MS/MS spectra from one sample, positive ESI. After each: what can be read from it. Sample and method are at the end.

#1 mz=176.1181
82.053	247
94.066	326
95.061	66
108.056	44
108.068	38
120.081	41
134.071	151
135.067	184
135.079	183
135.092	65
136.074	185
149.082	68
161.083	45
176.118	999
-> Low-mass fragments fit 135.092 C8H11N2+, 134.071 C7H8N3+, 120.081 C8H10N+, 95.061 C5H7N2+, 94.066 C6H8N+. tR 584 s.

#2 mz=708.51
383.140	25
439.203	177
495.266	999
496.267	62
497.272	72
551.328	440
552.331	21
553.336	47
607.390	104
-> No annotation. tR 560 s.

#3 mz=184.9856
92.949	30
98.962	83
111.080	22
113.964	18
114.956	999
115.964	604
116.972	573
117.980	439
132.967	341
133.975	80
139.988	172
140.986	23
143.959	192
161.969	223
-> Likely inorganic or metal-containing ion. tR 558 s.

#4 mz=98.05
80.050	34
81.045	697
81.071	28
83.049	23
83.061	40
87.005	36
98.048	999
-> Low-mass fragments fit 81.045 C4H5N2+. tR 575 s.

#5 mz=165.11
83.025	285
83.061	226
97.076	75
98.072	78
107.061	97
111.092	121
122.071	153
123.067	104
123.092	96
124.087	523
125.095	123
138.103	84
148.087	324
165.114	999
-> Low-mass fragments fit 111.092 C6H11N2+, 97.076 C5H9N2+, 83.061 C4H7N2+. tR 555 s.

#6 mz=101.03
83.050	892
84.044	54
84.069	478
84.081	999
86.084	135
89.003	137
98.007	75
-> Unknown. tR 558 s.

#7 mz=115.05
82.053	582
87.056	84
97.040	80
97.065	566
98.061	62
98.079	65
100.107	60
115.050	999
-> Low-mass fragments fit 97.040 C4H5N2O+, 87.056 C3H7N2O+. tR 565 s.

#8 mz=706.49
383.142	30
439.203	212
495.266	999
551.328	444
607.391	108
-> No annotation. tR 560 s.

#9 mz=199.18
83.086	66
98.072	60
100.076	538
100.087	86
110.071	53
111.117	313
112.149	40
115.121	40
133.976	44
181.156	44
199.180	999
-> Low-mass fragments fit 111.117 C8H15+, 100.076 C5H10NO+, 83.086 C6H11+. tR 553 s.

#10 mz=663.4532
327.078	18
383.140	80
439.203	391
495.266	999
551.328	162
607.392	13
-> No annotation. tR 560 s.

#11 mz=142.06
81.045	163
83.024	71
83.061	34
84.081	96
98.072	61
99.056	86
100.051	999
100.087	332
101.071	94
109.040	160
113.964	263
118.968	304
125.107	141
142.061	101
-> Low-mass fragments fit 109.040 C5H5N2O+, 100.051 C3H6N3O+, 99.056 C4H7N2O+, 83.024 C3H3N2O+, 81.045 C4H5N2+. tR 558 s.

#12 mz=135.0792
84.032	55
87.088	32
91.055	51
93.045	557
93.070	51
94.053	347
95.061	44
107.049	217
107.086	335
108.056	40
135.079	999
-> Low-mass fragments fit 108.056 C5H6N3+, 107.086 C8H11+, 107.049 C7H7O+, 95.061 C5H7N2+, 93.070 C7H9+, 93.045 C5H5N2+, 91.055 C7H7+. tR 565 s.

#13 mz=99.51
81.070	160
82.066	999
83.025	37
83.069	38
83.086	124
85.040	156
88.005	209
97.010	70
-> Unknown. tR 580 s.

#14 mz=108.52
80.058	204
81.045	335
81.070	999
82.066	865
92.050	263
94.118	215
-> Unknown. tR 572 s.

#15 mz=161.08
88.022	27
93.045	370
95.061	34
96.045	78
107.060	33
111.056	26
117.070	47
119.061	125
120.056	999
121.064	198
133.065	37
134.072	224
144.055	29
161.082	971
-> Low-mass fragments fit 96.045 C5H6NO+, 93.045 C5H5N2+. tR 582 s.

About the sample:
Sample origin: Streptomyces albus
Mass spectrometer: Q Exactive
Preparation in this study: Grown on ISP2 agar 6 days; extracted with butanol or methanol; Q Exactive LC-MS/MS.
Study design: Streptomyces albus J1074 was grown on ISP2 agar for 6 days and extracted with butanol and methanol. An uninoculated ISP2 agar extract serves as the medium blank for metabolite profiling.
Time: 6 days
Medium: ISP2 agar
Strain: J1074
Data set: Streptomyces albus J1074
